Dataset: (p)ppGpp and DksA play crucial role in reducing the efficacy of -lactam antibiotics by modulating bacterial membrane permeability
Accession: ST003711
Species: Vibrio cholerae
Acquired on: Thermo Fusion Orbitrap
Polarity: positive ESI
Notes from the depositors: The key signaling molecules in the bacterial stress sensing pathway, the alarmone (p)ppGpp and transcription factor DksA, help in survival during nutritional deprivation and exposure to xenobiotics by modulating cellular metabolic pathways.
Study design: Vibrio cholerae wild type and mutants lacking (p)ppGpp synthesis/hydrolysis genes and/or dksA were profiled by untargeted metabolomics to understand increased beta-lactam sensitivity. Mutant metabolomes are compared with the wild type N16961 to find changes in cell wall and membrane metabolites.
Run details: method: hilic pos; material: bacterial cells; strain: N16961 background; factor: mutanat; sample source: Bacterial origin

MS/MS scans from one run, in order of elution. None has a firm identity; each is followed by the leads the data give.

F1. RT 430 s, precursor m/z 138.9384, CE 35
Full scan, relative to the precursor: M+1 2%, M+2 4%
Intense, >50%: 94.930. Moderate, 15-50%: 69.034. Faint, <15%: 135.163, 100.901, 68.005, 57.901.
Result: Reads as inorganic or metal-containing ion. Estimated probability 0.65.

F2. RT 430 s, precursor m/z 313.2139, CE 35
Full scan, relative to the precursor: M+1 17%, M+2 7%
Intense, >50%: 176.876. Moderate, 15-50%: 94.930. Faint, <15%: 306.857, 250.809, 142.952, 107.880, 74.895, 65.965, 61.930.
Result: Tentative composition C16H34KO3+. This ion alone may not settle the call. Some main peaks are unassigned, so the spectrum may be mixed.

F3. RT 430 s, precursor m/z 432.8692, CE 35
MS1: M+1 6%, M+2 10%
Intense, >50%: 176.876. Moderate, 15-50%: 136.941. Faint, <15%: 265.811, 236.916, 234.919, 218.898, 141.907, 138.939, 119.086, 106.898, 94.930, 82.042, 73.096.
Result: Reads as inorganic or metal-containing ion. Estimated probability 0.80.

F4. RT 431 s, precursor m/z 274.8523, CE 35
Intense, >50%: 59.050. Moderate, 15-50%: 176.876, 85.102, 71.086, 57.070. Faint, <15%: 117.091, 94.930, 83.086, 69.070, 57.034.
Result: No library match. Formula: undetermined. The spectrum may be mixed.

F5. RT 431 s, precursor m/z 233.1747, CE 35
Intense, >50%: 176.876, 57.034 [C3H5O+]. Moderate, 15-50%: 59.049 [C3H7O+]. Faint, <15%: 182.871, 132.017, 100.937, 64.975.
Result: Composition C12H25O4+; not identified further. This scan alone may not settle the call. Estimated probability 0.93. The spectrum may be mixed.
Candidates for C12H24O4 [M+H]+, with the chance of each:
- 5% CC=COCC(C)OCC(C)OCC(C)O
- 5% CC=COC(C)COCC(C)OCC(C)O (in silico)
- 4% 3-[3-(3-prop-2-enoxypropoxy)propoxy]propan-1-ol, C=CCOCCCOCCCOCCCO
- 86% something else

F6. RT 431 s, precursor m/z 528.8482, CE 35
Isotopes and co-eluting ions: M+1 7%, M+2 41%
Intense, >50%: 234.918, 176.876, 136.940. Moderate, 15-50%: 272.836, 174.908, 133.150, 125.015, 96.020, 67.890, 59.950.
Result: Reads as inorganic or metal-containing ion. Estimated probability 0.65.

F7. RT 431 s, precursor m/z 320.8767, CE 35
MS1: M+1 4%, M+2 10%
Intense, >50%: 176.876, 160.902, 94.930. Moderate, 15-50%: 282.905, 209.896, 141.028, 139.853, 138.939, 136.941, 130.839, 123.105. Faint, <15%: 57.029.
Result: Reads as inorganic or metal-containing ion. Estimated probability 0.65.

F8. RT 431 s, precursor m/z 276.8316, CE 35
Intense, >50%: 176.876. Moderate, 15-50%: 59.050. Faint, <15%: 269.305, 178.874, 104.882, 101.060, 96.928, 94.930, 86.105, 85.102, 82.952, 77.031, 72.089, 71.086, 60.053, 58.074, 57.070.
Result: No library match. Formula: undetermined. The spectrum may be mixed.

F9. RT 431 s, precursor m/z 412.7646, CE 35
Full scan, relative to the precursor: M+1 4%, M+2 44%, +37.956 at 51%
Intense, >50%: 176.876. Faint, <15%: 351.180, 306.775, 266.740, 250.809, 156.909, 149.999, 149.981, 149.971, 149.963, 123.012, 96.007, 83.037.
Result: Reads as inorganic or metal-containing ion. Estimated probability 0.65.

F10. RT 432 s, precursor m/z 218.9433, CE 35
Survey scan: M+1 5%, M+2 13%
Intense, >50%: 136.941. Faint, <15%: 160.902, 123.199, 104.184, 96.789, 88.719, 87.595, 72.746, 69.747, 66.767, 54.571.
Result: Likely salt cluster ion: C2H6O6PNaK+. This scan alone may not settle the call. Estimated probability 0.95.

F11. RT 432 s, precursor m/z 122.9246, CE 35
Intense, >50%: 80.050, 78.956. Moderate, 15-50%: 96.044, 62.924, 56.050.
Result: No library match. Formula: undetermined.

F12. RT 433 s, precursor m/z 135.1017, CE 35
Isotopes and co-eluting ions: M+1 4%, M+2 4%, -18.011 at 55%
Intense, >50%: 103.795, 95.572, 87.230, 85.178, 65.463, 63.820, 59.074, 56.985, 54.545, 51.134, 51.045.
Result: Tentative composition C6H15O3+. Some main peaks are unassigned, so the spectrum may be mixed.

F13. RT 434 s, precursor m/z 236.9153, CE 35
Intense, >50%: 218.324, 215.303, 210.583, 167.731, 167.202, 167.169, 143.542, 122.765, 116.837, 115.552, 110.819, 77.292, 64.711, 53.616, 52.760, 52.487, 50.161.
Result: Tentative composition C3H4NaO5P2S+. This scan alone may not settle the call. Some main peaks are unassigned, so the spectrum may be mixed.

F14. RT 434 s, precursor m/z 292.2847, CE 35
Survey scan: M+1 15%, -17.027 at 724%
Intense, >50%: 128.954. Moderate, 15-50%: 85.102 [C6H13+], 71.086 [C5H11+], 59.050 [C3H7O+], 57.070 [C4H9+]. Faint, <15%: 146.926, 135.102, 117.092 [C6H13O2+], 62.982.
Result: Likely formula C16H34O3 ([M+NH4]+, ion C16H38NO3+). Estimated probability 0.85.
Candidates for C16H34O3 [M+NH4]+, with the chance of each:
- 11% 1-(1-decoxypropan-2-yloxy)propan-2-ol, CCCCCCCCCCOCC(C)OCC(C)O
- 89% something else

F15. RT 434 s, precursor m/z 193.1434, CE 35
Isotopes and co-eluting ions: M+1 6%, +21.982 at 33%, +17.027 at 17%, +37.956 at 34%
Intense, >50%: 59.050 [C3H7O+]. Faint, <15%: 106.718, 101.664, 69.349, 61.331, 60.806.
Result: Composition C9H21O4+; not identified further. This scan alone may not settle the call. Estimated probability 0.95.

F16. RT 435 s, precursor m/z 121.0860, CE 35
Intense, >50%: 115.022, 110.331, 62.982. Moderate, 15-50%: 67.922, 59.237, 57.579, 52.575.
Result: Tentative composition C5H13O3+. Some main peaks are unassigned, so the spectrum may be mixed. The spectrum may be mixed.

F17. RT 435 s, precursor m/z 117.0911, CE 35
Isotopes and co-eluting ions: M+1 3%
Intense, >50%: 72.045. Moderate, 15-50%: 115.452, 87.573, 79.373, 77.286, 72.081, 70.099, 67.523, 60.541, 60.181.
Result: Likely formula C6H12O2 ([M+H]+, ion C6H13O2+). Some main peaks are unassigned, so the spectrum may be mixed.

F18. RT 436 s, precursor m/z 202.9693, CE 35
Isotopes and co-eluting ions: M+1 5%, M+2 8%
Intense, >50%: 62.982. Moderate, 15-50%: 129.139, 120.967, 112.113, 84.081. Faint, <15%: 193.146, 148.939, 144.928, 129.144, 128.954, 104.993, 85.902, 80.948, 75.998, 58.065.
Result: Likely salt cluster ion: C4H6O4Na2K+. Estimated probability 0.95.

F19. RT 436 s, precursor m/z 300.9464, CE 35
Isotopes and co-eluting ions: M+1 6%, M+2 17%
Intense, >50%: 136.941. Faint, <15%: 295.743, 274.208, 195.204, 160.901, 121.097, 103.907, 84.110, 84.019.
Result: Likely salt cluster ion: C6H9O6Na2K2+. This scan alone may not settle the call. Estimated probability 0.95.
